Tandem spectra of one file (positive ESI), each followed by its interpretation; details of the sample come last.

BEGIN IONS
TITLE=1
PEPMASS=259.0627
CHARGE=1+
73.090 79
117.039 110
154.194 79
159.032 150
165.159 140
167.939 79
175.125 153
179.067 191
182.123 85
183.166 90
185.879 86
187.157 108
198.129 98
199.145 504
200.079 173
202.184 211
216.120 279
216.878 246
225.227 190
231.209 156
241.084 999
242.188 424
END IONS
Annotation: No confident formula. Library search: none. Eluted at 81.7 min.

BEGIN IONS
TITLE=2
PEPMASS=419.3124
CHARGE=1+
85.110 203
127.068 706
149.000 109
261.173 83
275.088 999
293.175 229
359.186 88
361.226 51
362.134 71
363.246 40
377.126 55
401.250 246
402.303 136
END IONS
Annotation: Ion formula probably C26H43O4+. This scan alone may not settle the call. Much of the strong signal is not assigned to this ion. Eluted at 82.4 min.

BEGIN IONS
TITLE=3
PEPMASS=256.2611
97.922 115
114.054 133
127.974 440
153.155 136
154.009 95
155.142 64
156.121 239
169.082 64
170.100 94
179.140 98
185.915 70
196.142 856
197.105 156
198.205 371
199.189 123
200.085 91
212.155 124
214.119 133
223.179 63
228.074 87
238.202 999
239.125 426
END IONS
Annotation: Ion formula probably C16H34NO+. Much of the strong signal is not assigned to this ion. Eluted at 82.0 min.

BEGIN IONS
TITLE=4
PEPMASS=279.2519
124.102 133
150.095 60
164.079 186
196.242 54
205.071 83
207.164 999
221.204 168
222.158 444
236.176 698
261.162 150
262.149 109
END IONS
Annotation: Ion formula probably C16H31N4+. This scan alone may not settle the call. Much of the strong signal is not assigned to this ion. Eluted at 81.6 min.

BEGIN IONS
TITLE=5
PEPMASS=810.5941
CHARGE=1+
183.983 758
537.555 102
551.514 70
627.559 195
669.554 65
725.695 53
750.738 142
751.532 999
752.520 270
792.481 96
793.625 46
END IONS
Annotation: Ion formula probably C46H85NO8P+. This scan alone may not settle the call. Eluted at 82.2 min.

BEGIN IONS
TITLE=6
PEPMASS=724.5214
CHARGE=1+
361.238 326 C25H31NO+•
364.223 999
706.543 148
END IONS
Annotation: The ion is C41H75NO7P+. Likely class: Glycerophospholipids. This scan alone may not settle the call. (p = 0.98). Eluted at 81.9 min.

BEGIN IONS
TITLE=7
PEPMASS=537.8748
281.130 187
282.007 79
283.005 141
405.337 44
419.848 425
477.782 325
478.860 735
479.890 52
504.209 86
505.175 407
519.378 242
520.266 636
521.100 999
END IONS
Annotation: Likely inorganic or metal-containing ion. This scan alone may not settle the call. (p = 0.78). Eluted at 81.7 min.

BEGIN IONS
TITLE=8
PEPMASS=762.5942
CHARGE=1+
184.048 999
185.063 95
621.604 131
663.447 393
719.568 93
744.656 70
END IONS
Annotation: Ion formula probably C42H85NO8P+. Likely class: Glycerophospholipids. (p = 0.84). Eluted at 82.5 min.

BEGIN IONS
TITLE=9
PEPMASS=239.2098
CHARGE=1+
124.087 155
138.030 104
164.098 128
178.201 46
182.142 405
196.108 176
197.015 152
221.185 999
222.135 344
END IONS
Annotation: The ion is C14H27N2O+. This scan alone may not settle the call. Much of the strong signal is not assigned to this ion. Eluted at 82.7 min.

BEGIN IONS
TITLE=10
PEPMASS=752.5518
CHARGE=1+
361.260 190 C22H35NO3+•
364.260 999
365.337 71
389.283 436 C28H37O+
390.259 53
391.391 45 C27H51O+
392.320 668
611.567 299
734.533 274
END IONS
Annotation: Ion formula probably C43H79NO7P+. Likely class: Glycerophospholipids. (p = 0.65). Eluted at 82.4 min.

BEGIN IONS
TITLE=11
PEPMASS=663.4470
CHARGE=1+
439.200 139 C26H32O4P+
495.263 999 C30H40O4P+ (C12H24 lost)
551.325 638 C34H48O4P+ (C8H16 lost)
607.387 149 C38H56O4P+ (C4H8 lost)
END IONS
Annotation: [M+H]+ of C42H63O4P; probably Tris(2,4-di-tert-butylphenyl)phosphate, CC(C)(C)c1ccc(OP(=O)(Oc2ccc(C(C)(C)C)cc2C(C)(C)C)Oc2ccc(C(C)(C)C)cc2C(C)(C)C)c(C(C)(C)C)c1 or a near isomer. Likely class: Organic phosphoric acids and derivatives. (p = 0.75). Eluted at 82.6 min.
Chance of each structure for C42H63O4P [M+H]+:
Tris(2,4-di-tert-butylphenyl)phosphate, CC(C)(C)c1ccc(OP(=O)(Oc2ccc(C(C)(C)C)cc2C(C)(C)C)Oc2ccc(C(C)(C)C)cc2C(C)(C)C)c(C(C)(C)C)c1: 40%
tris(3,5-ditert-butylphenyl) phosphate, CC(C)(C)c1cc(OP(=O)(Oc2cc(C(C)(C)C)cc(C(C)(C)C)c2)Oc2cc(C(C)(C)C)cc(C(C)(C)C)c2)cc(C(C)(C)C)c1: 4%
other: 56%

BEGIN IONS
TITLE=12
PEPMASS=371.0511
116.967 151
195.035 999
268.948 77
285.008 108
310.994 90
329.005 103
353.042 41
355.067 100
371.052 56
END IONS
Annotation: Likely metal adduct ion. This scan alone may not settle the call. (p = 0.76). Eluted at 81.7 min.

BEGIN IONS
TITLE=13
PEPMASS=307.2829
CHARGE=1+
98.096 414 C6H12N+
138.127 999 C9H16N+ (C9H19N3 lost)
139.122 45 C8H15N2+ (C10H20N2 lost)
153.138 383 C9H17N2+ (C9H18N2 lost)
178.158 837 C12H20N+ (C6H15N3 lost)
179.153 68 C11H19N2+ (C7H16N2 lost)
193.169 142 C12H21N2+ (C6H14N2 lost)
195.184 52 C12H23N2+ (C6H12N2 lost)
210.195 42 C12H24N3+ (C6H11N lost)
218.189 41 C15H24N+ (C3H11N3 lost)
235.215 112 C15H27N2+ (C3H8N2 lost)
250.226 525 C15H28N3+ (C3H7N lost)
290.258 104 C18H32N3+ (NH3 lost)
END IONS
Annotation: [M+H]+ of C18H34N4; a weak lead is CCC1CC(=NN=C2CC(C)(C)NC(C)(C)C2)CC(C)(C)N1 or something close to it. (p = 0.51). Eluted at 81.8 min.
Chance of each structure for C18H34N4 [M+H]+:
CC1(C)CC(=NN=C2CC(C)(C)NC(C)(C)C2)CC(C)(C)N1: 22%
CCC1CC(=NN=C2CC(C)(C)NC(C)(C)C2)CC(C)(C)N1: 9%
other: 69%

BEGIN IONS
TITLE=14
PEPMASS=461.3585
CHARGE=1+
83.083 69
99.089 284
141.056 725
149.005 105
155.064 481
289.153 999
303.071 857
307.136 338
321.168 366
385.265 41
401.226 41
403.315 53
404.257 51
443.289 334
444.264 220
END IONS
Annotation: Ion formula probably C29H49O4+. This scan alone may not settle the call. Much of the strong signal is not assigned to this ion. Eluted at 82.3 min.

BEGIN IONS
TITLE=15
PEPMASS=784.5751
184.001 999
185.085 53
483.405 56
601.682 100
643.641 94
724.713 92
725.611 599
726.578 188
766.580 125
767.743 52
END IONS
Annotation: Ion formula probably C42H84NNaO8P+. This ion alone may not settle the call. Eluted at 82.4 min.

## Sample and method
Sample origin: Mus musculus
Preparation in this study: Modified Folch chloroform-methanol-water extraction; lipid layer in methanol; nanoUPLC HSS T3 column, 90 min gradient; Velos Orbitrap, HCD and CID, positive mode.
Run details: strain: C57BL/6J; material: lung; method: LC-MS/MS lipidomics, HSS T3 column, Velos Orbitrap, positive mode
Project: Lipidomics reveals dramatic lipid compositional changes in the maturing postnatal lung
